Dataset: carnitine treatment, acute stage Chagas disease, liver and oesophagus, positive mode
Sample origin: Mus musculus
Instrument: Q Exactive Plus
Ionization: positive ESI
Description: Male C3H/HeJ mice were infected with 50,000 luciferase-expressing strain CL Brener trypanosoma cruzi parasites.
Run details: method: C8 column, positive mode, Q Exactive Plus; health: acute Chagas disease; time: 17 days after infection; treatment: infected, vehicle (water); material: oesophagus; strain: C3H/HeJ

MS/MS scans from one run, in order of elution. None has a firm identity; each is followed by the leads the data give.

MsmsSpectrum(title=1, precursorMz=340.1436, chargeState="1+", rtSec=168, ions=[(340.1435,100,"C22H18N3O+ precursor"),(105.0337,64,"C7H5O+"),(280.1071,15),(95.0494,7,"C6H7O+"),(338.2663,7),(81.0703,7,"C6H9+"),(267.1220,6),(107.0493,5,"C7H7O+"),(95.0859,5),(67.0548,5,"C5H7+"),(106.0369,5),(69.0704,4,"C5H9+"),(93.0701,4,"C7H9+"),(55.0549,4,"C4H7+")])
Interpretation: Best ion formula, uncertain: C22H18N3O+.
Possible structures for C22H17N3O [M+H]+ (probability): N-(1,3-diphenylpyrazol-5-yl)benzamide, O=C(Nc1cc(-c2ccccc2)nn1-c1ccccc1)c1ccccc1: 0.40; not listed: 0.60

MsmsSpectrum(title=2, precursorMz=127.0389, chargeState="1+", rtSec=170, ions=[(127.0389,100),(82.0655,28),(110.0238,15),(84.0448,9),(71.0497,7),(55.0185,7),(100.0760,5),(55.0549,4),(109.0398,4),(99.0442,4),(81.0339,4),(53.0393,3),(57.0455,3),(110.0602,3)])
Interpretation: Best ion formula, uncertain: C6H7O3+.

MsmsSpectrum(title=3, precursorMz=792.5516, chargeState="1+", rtSec=189, ions=[(184.0731,100,"C5H15NO4P+"),(651.5329,64),(86.0968,30,"C5H12N+"),(91.0545,30,"C7H7+"),(67.0548,26,"C5H7+"),(652.5366,25),(124.9997,25,"C2H6O4P+"),(57.0705,24,"C4H9+"),(81.0703,19,"C6H9+"),(95.0858,18,"C7H11+"),(79.0547,18,"C6H7+"),(185.0767,17),(71.0861,15,"C5H11+"),(93.0702,14,"C7H9+")])
Interpretation: Best ion formula, uncertain: C45H79NO8P+. Likely class: Glycerophospholipids.

MsmsSpectrum(title=4, precursorMz=526.3147, chargeState="1+", rtSec=189, ions=[(184.0732,100,"C5H15NO4P+"),(104.1072,97,"C5H14NO+"),(341.3041,67,"C21H41O3+"),(88.0397,65,"C3H6NO2+"),(86.0968,50,"C5H12N+"),(98.9845,33,"H4O4P+"),(124.9998,27,"C2H6O4P+"),(57.0706,27,"C4H9+"),(106.0500,26,"C3H8NO3+"),(155.0100,25,"C3H8O5P+"),(524.3699,25),(71.0861,24,"C5H11+"),(421.2711,17,"C21H42O6P+"),(342.3079,15)])
Interpretation: Tentatively the lipid LPS 18:0 (C24H48NO9P, [M+H]+).

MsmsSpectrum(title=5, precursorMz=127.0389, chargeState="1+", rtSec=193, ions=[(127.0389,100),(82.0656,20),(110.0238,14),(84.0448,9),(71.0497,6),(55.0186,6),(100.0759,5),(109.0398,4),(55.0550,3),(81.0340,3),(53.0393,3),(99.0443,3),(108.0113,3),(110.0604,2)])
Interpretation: Losses from the precursor: CO to 99.0443, CH2O2 to 81.0340, C2H2O3 to 53.0393. By mass alone: 99.0443 C5H7O2+, 81.0340 C5H5O+, 71.0497 C4H7O+, 55.0550 C4H7+, 55.0186 C3H3O+, 53.0393 C4H5+.

MsmsSpectrum(title=6, precursorMz=724.5258, chargeState="1+", rtSec=203, ions=[(184.0731,100,"C5H15NO4P+"),(361.2727,55,"C23H37O3+"),(86.0968,46,"C5H12N+"),(146.9815,35),(67.0548,31,"C5H7+"),(91.0545,27,"C7H7+"),(81.0703,26,"C6H9+"),(124.9998,23,"C2H6O4P+"),(95.0858,23,"C7H11+"),(364.2599,23,"C18H39NO4P+"),(79.0547,22,"C6H7+"),(93.0702,22,"C7H9+"),(185.0768,21),(69.0704,14,"C5H9+")])
Interpretation: Best ion formula, uncertain: C41H75NO7P+.

MsmsSpectrum(title=7, precursorMz=171.1490, chargeState="1+", rtSec=206, ions=[(171.1490,100,"C9H19N2O+ precursor"),(84.0448,90,"C4H6NO+ loss of C5H13N"),(72.0449,90,"C3H6NO+ loss of C6H13N"),(89.0713,85,"C3H9N2O+ loss of C6H10"),(93.0577,73,"C6H7N+•"),(130.0499,71),(86.0968,66,"C5H12N+ loss of C4H7NO"),(92.0498,50,"C6H6N+ loss of C3H13NO"),(83.0860,27,"C6H11+ loss of C3H8N2O"),(55.0549,18,"C4H7+"),(132.1019,16),(57.0706,15,"C4H9+"),(69.0705,13,"C5H9+"),(126.0914,9,"C7H12NO+ loss of C2H7N")])
Interpretation: Best ion formula, uncertain: C9H19N2O+.

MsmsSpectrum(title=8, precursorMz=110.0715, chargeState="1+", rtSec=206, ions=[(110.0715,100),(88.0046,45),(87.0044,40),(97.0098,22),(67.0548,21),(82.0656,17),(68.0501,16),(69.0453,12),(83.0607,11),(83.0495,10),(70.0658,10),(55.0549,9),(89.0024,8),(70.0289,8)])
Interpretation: Best ion formula, uncertain: C5H8N3+.

MsmsSpectrum(title=9, precursorMz=764.5203, chargeState="1+", rtSec=206, ions=[(184.0732,100,"C5H15NO4P+"),(86.0968,30,"C5H12N+"),(124.9998,20,"C2H6O4P+"),(185.0767,14),(623.5023,7),(60.0814,6,"C3H10N+"),(186.0778,5),(98.9844,4,"H4O4P+"),(91.0546,4,"C7H7+"),(71.0735,4),(67.0548,4),(87.0999,3),(625.5159,3),(624.5055,3)])
Interpretation: Best ion formula, uncertain: C43H75NO8P+. Likely class: Glycerophospholipids.

MsmsSpectrum(title=10, precursorMz=293.2469, chargeState="1+", rtSec=207, ions=[(81.0704,100,"C6H9+"),(95.0859,84,"C7H11+"),(67.0548,77,"C5H7+"),(69.0705,63,"C5H9+"),(83.0860,47,"C6H11+"),(109.1014,47,"C8H13+"),(55.0550,40,"C4H7+"),(97.1015,34,"C7H13+"),(123.1168,25,"C9H15+"),(57.0706,24,"C4H9+"),(93.0702,23,"C7H9+"),(275.2726,21),(293.2468,20,"C19H33O2+ precursor"),(135.1169,20,"C10H15+")])
Interpretation: Tentatively the lipid FA 18:3 methyl ester (C19H32O2, [M+H]+).

MsmsSpectrum(title=11, precursorMz=808.5805, chargeState="1+", rtSec=210, ions=[(184.0731,100),(86.0968,57,"C5H12N+"),(146.9815,31,"C2H5NaO4P+"),(124.9998,20),(625.5145,10),(67.0548,9,"C5H7+"),(71.0734,9),(81.0703,9,"C6H9+"),(95.0858,8,"C7H11+"),(749.5064,7,"C41H75NaO8P+ loss of C3H9N"),(60.0814,6,"C3H10N+"),(808.5804,6,"C44H84NNaO8P+ precursor"),(57.0706,5,"C4H9+"),(71.0860,4)])
Interpretation: Best ion formula, uncertain: C44H84NNaO8P+. Likely class: Glycerophospholipids.

MsmsSpectrum(title=12, precursorMz=792.5515, chargeState="1+", rtSec=210, ions=[(184.0732,100,"C5H15NO4P+"),(651.5329,63),(86.0968,37,"C5H12N+"),(91.0546,31,"C7H7+"),(67.0548,29,"C5H7+"),(652.5371,26),(57.0706,23,"C4H9+"),(79.0547,23,"C6H7+"),(124.9997,21,"C2H6O4P+"),(81.0704,21,"C6H9+"),(95.0859,20,"C7H11+"),(185.0766,18),(105.0701,14,"C8H9+"),(93.0702,14,"C7H9+")])
Interpretation: Best ion formula, uncertain: C45H79NO8P+. Likely class: Glycerophospholipids.

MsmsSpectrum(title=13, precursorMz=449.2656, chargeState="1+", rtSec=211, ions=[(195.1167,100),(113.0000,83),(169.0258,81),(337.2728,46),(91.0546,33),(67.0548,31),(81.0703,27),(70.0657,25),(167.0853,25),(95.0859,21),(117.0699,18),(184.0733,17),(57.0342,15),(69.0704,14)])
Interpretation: By mass alone: 117.0699 C9H9+, 95.0859 C7H11+, 91.0546 C7H7+, 81.0703 C6H9+, 70.0657 C4H8N+, 69.0704 C5H9+, 67.0548 C5H7+, 57.0342 C3H5O+. Commonly read as 91.0546 (benzyl or tropylium), 70.0657 (proline immonium), though other structures fit.

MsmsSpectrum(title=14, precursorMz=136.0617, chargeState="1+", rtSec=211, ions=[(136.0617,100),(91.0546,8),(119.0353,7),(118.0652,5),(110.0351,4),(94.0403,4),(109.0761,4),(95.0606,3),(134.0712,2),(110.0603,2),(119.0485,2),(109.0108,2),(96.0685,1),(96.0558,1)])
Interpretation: Best ion formula, uncertain: C5H6N5+.

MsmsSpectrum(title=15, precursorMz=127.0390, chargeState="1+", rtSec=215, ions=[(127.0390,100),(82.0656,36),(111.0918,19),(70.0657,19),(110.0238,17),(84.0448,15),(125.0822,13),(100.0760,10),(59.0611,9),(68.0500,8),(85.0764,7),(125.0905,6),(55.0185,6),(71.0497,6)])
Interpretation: By mass alone: 71.0497 C4H7O+, 55.0185 C3H3O+.

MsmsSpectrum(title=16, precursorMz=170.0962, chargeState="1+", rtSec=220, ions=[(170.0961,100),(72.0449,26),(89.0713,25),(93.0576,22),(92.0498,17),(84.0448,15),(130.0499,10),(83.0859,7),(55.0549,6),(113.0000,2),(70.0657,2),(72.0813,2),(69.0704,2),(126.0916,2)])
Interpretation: Ion formula C12H12N+; adduct and structure open.

MsmsSpectrum(title=17, precursorMz=792.5515, chargeState="1+", rtSec=221, ions=[(184.0731,100,"C5H15NO4P+"),(651.5332,87),(91.0546,41,"C7H7+"),(86.0968,33,"C5H12N+"),(67.0548,32,"C5H7+"),(652.5365,32),(57.0706,31,"C4H9+"),(81.0703,28,"C6H9+"),(79.0547,26,"C6H7+"),(95.0858,22,"C7H11+"),(124.9998,21,"C2H6O4P+"),(93.0702,19,"C7H9+"),(71.0861,18,"C5H11+"),(105.0700,18,"C8H9+")])
Interpretation: Best ion formula, uncertain: C45H79NO8P+. Likely class: Glycerophospholipids.

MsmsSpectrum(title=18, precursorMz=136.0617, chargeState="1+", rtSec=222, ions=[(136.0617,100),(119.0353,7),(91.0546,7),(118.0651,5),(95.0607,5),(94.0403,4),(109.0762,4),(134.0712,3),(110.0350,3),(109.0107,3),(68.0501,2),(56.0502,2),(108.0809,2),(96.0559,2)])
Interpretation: Ion formula C5H6N5+; adduct and structure open.

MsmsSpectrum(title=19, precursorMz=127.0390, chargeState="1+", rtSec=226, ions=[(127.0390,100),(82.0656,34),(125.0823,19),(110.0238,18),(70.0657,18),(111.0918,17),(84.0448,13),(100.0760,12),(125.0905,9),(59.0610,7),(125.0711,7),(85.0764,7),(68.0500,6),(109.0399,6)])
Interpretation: No annotation.

MsmsSpectrum(title=20, precursorMz=113.0711, chargeState="1+", rtSec=226, ions=[(83.0608,100,"C4H7N2+ loss of CH2O"),(70.0293,58,"C3H4NO+ loss of C2H5N"),(70.0657,57,"C4H8N+ loss of HNCO"),(68.0501,30,"C4H6N+ loss of CH3NO"),(96.0083,27),(111.0918,25),(86.0716,23),(54.0345,19,"C3H4N+ loss of C2H5NO"),(79.0546,16),(113.0711,16,"C5H9N2O+ precursor"),(95.0606,15,"C5H7N2+ loss of H2O"),(86.0605,15,"C4H8NO+ loss of HCN"),(96.0810,14),(69.0705,12)])
Interpretation: Likely formula C5H8N2O ([M+H]+, ion C5H9N2O+).

MsmsSpectrum(title=21, precursorMz=719.5681, chargeState="1+", rtSec=228, ions=[(184.0731,100,"C5H15NO4P+"),(86.0968,30,"C5H12N+"),(124.9998,22,"C2H6O4P+"),(60.0814,6,"C3H10N+"),(185.0766,5),(104.1072,4),(98.9844,4),(71.0735,3),(577.5130,3),(87.1002,1),(95.0858,1),(67.0548,1)])
Interpretation: Likely formula C39H79N2O7P ([M+H]+, ion C39H80N2O7P+).

MsmsSpectrum(title=22, precursorMz=764.5204, chargeState="1+", rtSec=228, ions=[(184.0732,100,"C5H15NO4P+"),(623.5020,62),(91.0546,34,"C7H7+"),(86.0968,29,"C5H12N+"),(67.0548,29,"C5H7+"),(624.5055,25),(81.0703,23,"C6H9+"),(79.0547,22,"C6H7+"),(95.0859,21,"C7H11+"),(625.5159,20),(124.9997,19,"C2H6O4P+"),(57.0706,19,"C4H9+"),(93.0702,18,"C7H9+"),(105.0701,13,"C8H9+")])
Interpretation: Best ion formula, uncertain: C43H75NO8P+. Likely class: Glycerophospholipids.

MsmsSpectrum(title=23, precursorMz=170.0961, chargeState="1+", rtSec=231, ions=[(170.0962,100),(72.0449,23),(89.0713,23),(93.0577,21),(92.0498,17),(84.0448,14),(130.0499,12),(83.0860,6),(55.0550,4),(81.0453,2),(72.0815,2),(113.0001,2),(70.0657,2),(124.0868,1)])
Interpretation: Ion formula C12H12N+; adduct and structure open.

MsmsSpectrum(title=24, precursorMz=444.4224, chargeState="1+", rtSec=231, ions=[(61.0113,100,"C2H5S+"),(427.3958,34,"C27H55OS+ loss of NH3"),(95.0858,22,"C7H11+"),(81.0703,21,"C6H9+"),(57.0705,17,"C4H9+"),(109.1014,13,"C8H13+"),(67.0548,12,"C5H7+"),(426.4138,11,"C27H56NS+ loss of H2O"),(55.0549,11,"C4H7+"),(428.3998,11),(69.0705,11,"C5H9+"),(379.3911,11),(97.1015,10,"C7H13+"),(184.0728,10)])
Interpretation: Likely formula C27H57NOS ([M+H]+, ion C27H58NOS+).

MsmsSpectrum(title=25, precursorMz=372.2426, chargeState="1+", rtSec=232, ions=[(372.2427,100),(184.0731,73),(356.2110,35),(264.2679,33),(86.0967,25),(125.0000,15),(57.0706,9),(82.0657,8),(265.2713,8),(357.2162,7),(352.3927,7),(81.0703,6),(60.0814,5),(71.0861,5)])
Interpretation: By mass alone: 86.0967 C5H12N+, 82.0657 C5H8N+, 81.0703 C6H9+, 71.0861 C5H11+, 60.0814 C3H10N+, 57.0706 C4H9+.

MsmsSpectrum(title=26, precursorMz=792.5510, chargeState="1+", rtSec=232, ions=[(184.0732,100,"C5H15NO4P+"),(651.5325,61),(86.0968,32,"C5H12N+"),(91.0546,29,"C7H7+"),(652.5366,28),(67.0548,25,"C5H7+"),(124.9998,24,"C2H6O4P+"),(79.0547,22,"C6H7+"),(81.0703,21,"C6H9+"),(95.0858,19,"C7H11+"),(57.0706,18,"C4H9+"),(650.5212,16),(93.0702,15,"C7H9+"),(105.0701,13,"C8H9+")])
Interpretation: Best ion formula, uncertain: C45H79NO8P+. Likely class: Glycerophospholipids.

MsmsSpectrum(title=27, precursorMz=171.1490, chargeState="1+", rtSec=232, ions=[(171.1489,100,"C9H19N2O+ precursor"),(72.0449,91,"C3H6NO+ loss of C6H13N"),(93.0576,82,"C6H7N+•"),(89.0713,80,"C3H9N2O+ loss of C6H10"),(86.0968,71,"C5H12N+ loss of C4H7NO"),(92.0498,58,"C6H6N+ loss of C3H13NO"),(84.0448,50,"C4H6NO+ loss of C5H13N"),(130.0499,37),(83.0859,21,"C6H11+ loss of C3H8N2O"),(132.1019,17),(55.0549,14,"C4H7+"),(126.0911,9,"C7H12NO+ loss of C2H7N"),(72.0814,7,"C4H10N+ loss of C5H9NO"),(69.0705,6,"C5H9+")])
Interpretation: Likely formula C9H18N2O ([M+H]+, ion C9H19N2O+).
Possible structures for C9H18N2O [M+H]+ (probability): 3-Cyclohexyl-1,1-dimethylurea, CN(C)C(=O)NC1CCCCC1: 0.35; not listed: 0.65

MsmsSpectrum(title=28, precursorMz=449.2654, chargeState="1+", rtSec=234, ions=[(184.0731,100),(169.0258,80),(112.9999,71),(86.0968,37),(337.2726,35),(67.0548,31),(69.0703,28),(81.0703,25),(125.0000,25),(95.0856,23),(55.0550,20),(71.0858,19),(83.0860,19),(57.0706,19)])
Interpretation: By mass alone: 95.0856 C7H11+, 86.0968 C5H12N+, 83.0860 C6H11+, 81.0703 C6H9+, 71.0858 C5H11+, 69.0703 C5H9+, 67.0548 C5H7+, 57.0706 C4H9+, 55.0550 C4H7+.

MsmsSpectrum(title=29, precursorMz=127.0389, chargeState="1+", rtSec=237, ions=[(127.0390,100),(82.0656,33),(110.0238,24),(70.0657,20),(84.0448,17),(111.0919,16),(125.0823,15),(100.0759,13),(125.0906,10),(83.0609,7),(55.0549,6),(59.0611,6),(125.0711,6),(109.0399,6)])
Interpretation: By mass alone: 55.0549 C4H7+.
